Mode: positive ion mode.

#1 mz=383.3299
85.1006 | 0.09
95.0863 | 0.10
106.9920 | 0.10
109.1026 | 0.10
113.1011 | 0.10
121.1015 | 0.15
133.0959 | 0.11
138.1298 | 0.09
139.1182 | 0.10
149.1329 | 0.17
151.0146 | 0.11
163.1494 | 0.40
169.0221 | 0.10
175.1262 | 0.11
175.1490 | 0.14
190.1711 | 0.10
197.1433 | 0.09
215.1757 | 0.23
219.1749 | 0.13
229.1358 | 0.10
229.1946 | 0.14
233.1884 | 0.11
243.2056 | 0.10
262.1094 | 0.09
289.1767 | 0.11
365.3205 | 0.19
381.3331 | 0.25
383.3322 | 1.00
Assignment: Best ion formula, uncertain: C27H43O+. Eluted at 501 s.

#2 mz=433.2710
79.0571 | 0.07
93.0692 | 0.07 (C7H9+)
95.0871 | 0.08
97.1003 | 0.05 (C7H13+)
109.1005 | 0.13 (C8H13+)
111.1237 | 0.05
113.0000 | 0.66 (CH6O4P+)
121.1001 | 0.33 (C9H13+)
123.0437 | 0.17 (C7H7O2+)
133.1054 | 0.06
135.1167 | 0.15 (C10H15+)
137.1355 | 0.05
149.1309 | 0.12
165.1613 | 0.17
169.0260 | 1.00 (C4H10O5P+)
170.0331 | 0.07
187.0375 | 0.85 (C4H12O6P+)
191.1763 | 0.05
208.9739 | 0.05
247.2412 | 0.87 (C18H31+)
248.2452 | 0.22
303.2665 | 0.08 (C21H35O+)
343.2582 | 0.06
412.3344 | 0.07
415.1983 | 0.06
417.3285 | 0.06
431.2477 | 0.06
433.2722 | 0.10 (precursor)
Assignment: Best ion formula, uncertain: C22H42O6P+. Eluted at 503 s.
Possible structures for C22H41O6P [M+H]+ (probability): 14% CCCCCC=CCC=CCCCCCCC=COCC(O)COP(=O)(O)OC (in silico); 4% CCCCCCCCC=CCCCCCCCC(=O)OCC1COP(=O)(OC)O1; 82% none of these

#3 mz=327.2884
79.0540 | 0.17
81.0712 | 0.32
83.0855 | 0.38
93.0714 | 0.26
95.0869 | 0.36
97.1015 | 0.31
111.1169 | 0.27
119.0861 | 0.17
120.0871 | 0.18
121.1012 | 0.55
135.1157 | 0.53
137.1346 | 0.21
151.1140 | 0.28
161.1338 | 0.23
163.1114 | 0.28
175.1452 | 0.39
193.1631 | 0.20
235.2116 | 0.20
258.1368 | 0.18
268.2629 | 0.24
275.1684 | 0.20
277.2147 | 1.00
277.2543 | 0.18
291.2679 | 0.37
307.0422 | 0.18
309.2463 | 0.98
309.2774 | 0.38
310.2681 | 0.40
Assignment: Best ion formula, uncertain: C20H39O3+. A better scan would help confirm this. Some main peaks are unassigned, so the spectrum may be mixed. Eluted at 504 s.

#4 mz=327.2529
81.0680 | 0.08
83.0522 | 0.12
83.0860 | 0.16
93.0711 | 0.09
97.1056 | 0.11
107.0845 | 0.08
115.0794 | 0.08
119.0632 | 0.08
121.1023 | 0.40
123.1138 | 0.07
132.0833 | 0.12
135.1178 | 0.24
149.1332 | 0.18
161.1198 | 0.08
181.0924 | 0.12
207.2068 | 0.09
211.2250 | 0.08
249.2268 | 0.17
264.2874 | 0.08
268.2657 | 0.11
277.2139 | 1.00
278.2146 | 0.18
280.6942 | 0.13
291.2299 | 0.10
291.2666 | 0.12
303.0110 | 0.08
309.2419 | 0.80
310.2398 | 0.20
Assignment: Ion formula C19H35O4+; adduct and structure open. Eluted at 506 s.

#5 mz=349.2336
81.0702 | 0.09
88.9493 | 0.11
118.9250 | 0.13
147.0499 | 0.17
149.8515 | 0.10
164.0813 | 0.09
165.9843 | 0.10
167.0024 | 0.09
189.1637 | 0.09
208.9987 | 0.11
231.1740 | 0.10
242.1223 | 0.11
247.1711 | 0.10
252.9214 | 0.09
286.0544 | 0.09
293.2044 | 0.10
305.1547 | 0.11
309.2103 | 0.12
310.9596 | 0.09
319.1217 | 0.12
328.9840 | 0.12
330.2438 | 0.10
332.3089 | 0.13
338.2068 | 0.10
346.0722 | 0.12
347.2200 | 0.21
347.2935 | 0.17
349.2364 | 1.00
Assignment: Ion formula C19H34NaO4+; adduct and structure open. Another ion of the same compound would help confirm this. Some main peaks are unassigned, so the spectrum may be mixed. Eluted at 507 s.

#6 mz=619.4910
166.0839 | 0.02
321.1710 | 0.03
321.2393 | 1.00 (C18H34NaO3+)
322.2447 | 0.27
540.0153 | 0.02
548.6079 | 0.02
559.3431 | 0.02
617.4413 | 0.02
Assignment: Best ion formula, uncertain: C36H68NaO6+. Eluted at 509 s.

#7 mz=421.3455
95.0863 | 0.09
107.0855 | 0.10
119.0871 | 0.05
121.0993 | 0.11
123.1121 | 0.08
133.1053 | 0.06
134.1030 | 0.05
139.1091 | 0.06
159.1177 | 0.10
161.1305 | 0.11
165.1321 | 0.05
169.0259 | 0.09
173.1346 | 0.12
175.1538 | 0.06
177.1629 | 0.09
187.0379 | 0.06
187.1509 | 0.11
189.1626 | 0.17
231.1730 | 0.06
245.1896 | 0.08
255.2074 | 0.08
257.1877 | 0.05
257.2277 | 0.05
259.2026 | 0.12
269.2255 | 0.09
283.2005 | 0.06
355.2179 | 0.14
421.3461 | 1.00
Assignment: Best ion formula, uncertain: C30H45O+. Eluted at 510 s.

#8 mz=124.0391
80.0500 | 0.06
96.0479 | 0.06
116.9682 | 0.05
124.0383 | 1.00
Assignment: Likely formula C6H5NO2 ([M+H]+, ion C6H6NO2+). Eluted at 517 s.

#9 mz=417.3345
113.0946 | 0.05
123.0433 | 0.04
133.1039 | 0.05
135.0771 | 0.04
137.0590 | 1.00 (C8H9O2+)
137.1317 | 0.06 (C10H17+)
138.0528 | 0.10
139.1520 | 0.04
162.1032 | 0.07
169.0254 | 0.06
178.0759 | 0.04
187.0344 | 0.08
189.0892 | 0.04
261.1703 | 0.06
290.2145 | 0.05
313.7953 | 0.04
339.2014 | 0.05
353.3187 | 0.06 (C26H41+ loss of CH2O2 + H2O)
357.2770 | 0.04 (C24H37O2+ loss of C3H8O)
363.1642 | 0.06
372.8522 | 0.04
399.0322 | 0.06
399.3224 | 0.08
399.3690 | 0.04
409.2999 | 0.05
415.2789 | 0.06
415.7471 | 0.04
417.3329 | 0.24 (precursor)
Assignment: Best ion formula, uncertain: C27H45O3+. Eluted at 517 s.

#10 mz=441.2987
95.0874 | 0.05
109.1024 | 0.03 (C8H13+)
133.0989 | 0.03
135.1139 | 0.02
137.1308 | 0.03
145.1014 | 0.02 (C11H13+)
149.1325 | 0.03 (C11H17+)
159.1171 | 0.03 (C12H15+)
177.1249 | 0.02 (C10H18NaO+)
179.1470 | 0.02
187.1478 | 0.04 (C14H19+)
189.1577 | 0.03
193.1566 | 0.02 (C11H22NaO+)
203.1750 | 0.03
207.1725 | 0.03 (C12H24NaO+)
217.2001 | 0.02
219.1391 | 0.03 (C14H19O2+)
219.1731 | 0.03
243.2068 | 0.02
245.1873 | 0.03 (C15H26NaO+)
257.1882 | 0.03
269.1897 | 0.02
273.2235 | 0.03 (C19H29O+)
381.3058 | 0.02
421.3444 | 0.03
423.3543 | 0.03
439.3576 | 0.14
441.2993 | 1.00 (precursor)
Assignment: Best ion formula, uncertain: C26H42NaO4+. Another ion of the same compound would help confirm this. Eluted at 519 s.

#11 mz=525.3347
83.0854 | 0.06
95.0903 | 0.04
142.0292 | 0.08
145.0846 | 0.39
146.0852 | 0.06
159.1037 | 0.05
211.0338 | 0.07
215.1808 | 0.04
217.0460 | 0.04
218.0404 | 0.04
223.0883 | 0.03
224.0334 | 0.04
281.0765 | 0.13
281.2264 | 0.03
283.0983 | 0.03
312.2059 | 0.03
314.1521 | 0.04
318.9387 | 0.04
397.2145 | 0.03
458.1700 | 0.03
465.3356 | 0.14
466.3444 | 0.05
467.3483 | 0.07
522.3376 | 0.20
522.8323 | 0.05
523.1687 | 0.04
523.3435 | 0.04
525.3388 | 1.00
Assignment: Low-mass fragments fit 83.0854 C6H11+. No confident formula. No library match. Eluted at 520 s.

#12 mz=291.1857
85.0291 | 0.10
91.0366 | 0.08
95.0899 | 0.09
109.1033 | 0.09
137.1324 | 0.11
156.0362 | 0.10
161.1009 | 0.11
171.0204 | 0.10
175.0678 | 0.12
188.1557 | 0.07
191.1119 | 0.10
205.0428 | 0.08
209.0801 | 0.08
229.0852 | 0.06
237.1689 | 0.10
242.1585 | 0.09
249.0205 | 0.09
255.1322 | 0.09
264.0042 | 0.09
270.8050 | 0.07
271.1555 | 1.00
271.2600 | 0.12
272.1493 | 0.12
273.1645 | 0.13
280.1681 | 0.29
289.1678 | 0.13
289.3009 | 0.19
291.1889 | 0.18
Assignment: Low-mass fragments fit 137.1324 C10H17+, 85.0291 C4H5O2+. No confident formula. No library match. Eluted at 522 s.

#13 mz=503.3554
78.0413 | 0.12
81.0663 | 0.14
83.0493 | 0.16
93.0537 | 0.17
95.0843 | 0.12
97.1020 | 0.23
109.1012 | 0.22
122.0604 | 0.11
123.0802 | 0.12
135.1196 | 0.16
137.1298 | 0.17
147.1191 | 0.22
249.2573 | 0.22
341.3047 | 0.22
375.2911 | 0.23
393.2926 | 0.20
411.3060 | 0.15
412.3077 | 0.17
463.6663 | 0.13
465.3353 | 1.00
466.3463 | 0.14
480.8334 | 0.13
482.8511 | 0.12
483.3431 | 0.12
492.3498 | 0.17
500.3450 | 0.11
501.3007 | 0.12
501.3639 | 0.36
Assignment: Mass differences fit C6H10O5 to 341.3047. Low-mass fragments fit 109.1012 C8H13+, 97.1020 C7H13+, 93.0537 C3H9O3+. No confident formula. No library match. Eluted at 523 s.

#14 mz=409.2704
83.0852 | 0.10 (C6H11+)
95.0844 | 0.06 (C7H11+)
97.0640 | 0.05 (C6H9O+)
111.1148 | 0.07
112.9989 | 0.34 (CH6O4P+)
123.1180 | 0.06 (C9H15+)
131.0070 | 0.10
137.0018 | 0.05
169.0259 | 1.00 (C4H10O5P+)
170.0292 | 0.05
184.1153 | 0.06
203.1798 | 0.05 (C15H23+)
206.2010 | 0.07
221.2263 | 0.09 (C16H29+)
253.1957 | 0.09
255.2343 | 0.05
271.1523 | 0.05
271.2090 | 0.05
297.2755 | 0.13
302.1220 | 0.05
321.2200 | 0.06 (C16H34O4P+ loss of C4H8O2)
341.0948 | 0.06
345.1875 | 0.08
346.1945 | 0.08
365.1551 | 0.08
377.1258 | 0.06
391.3472 | 0.07
407.3398 | 0.12
Assignment: Likely formula C20H41O6P ([M+H]+, ion C20H42O6P+). A better scan would help confirm this. Eluted at 527 s.
Possible structures for C20H41O6P [M+H]+ (probability): 14% CCCCCCCCCCCCCCCC1OCC(COP(=O)(O)OC)O1 (in silico); 86% none of these

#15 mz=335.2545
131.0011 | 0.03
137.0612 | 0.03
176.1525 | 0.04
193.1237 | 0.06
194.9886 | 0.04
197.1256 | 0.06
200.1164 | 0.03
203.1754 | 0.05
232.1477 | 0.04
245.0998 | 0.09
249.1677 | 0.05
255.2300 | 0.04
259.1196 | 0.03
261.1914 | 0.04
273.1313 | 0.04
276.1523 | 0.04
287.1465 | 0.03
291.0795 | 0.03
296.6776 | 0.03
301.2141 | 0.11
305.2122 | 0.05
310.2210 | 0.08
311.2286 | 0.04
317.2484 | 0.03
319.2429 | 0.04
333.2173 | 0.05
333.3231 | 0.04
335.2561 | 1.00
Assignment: Ion formula C19H36NaO3+; adduct and structure open. Another ion of the same compound would help confirm this. Eluted at 529 s.

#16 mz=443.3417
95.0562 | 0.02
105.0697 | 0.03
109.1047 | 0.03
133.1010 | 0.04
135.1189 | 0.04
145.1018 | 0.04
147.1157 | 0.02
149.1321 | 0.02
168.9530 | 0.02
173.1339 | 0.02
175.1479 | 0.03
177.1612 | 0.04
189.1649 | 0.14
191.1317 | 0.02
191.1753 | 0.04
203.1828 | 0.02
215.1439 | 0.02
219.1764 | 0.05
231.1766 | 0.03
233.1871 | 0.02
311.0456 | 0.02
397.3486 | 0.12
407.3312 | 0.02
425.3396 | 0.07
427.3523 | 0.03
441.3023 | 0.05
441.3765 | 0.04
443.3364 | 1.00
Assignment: Low-mass fragments fit 149.1321 C11H17+, 145.1018 C11H13+, 133.1010 C10H13+, 105.0697 C8H9+. No confident formula. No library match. Eluted at 530 s.

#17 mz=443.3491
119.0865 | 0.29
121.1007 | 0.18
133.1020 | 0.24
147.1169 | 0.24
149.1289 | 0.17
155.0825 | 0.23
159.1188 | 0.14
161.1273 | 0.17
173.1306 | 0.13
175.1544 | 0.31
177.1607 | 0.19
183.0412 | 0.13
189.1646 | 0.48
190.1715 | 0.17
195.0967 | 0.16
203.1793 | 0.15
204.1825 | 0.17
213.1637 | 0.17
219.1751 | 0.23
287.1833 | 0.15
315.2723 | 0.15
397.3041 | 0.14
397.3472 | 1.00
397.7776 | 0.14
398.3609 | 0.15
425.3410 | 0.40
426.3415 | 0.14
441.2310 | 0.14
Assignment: Best ion formula, uncertain: C29H47O3+. A better scan would help confirm this. Eluted at 531 s.

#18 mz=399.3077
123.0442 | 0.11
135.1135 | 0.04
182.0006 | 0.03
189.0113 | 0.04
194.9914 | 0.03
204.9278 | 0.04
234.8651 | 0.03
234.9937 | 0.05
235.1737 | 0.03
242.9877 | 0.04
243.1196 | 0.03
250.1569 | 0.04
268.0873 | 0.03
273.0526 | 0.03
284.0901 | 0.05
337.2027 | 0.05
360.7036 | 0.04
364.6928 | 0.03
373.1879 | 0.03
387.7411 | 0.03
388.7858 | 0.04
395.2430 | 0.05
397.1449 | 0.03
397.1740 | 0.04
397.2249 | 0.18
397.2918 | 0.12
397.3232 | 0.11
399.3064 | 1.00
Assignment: No confident formula. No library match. Eluted at 532 s.

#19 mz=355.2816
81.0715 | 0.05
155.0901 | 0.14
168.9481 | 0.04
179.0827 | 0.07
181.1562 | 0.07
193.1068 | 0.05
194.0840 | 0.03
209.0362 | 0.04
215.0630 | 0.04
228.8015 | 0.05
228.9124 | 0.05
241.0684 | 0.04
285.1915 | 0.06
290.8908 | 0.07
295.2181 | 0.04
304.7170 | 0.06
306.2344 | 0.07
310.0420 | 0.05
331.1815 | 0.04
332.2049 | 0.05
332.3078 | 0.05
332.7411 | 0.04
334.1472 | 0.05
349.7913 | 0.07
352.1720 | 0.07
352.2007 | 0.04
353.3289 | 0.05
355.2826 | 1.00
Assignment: Best ion formula, uncertain: C21H39O4+. A better scan would help confirm this. Eluted at 533 s.

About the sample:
Organism: Mus musculus
Instrument: maXis
Preparation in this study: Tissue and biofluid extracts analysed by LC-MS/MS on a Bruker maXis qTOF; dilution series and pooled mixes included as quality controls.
Material: cecum
Dataset: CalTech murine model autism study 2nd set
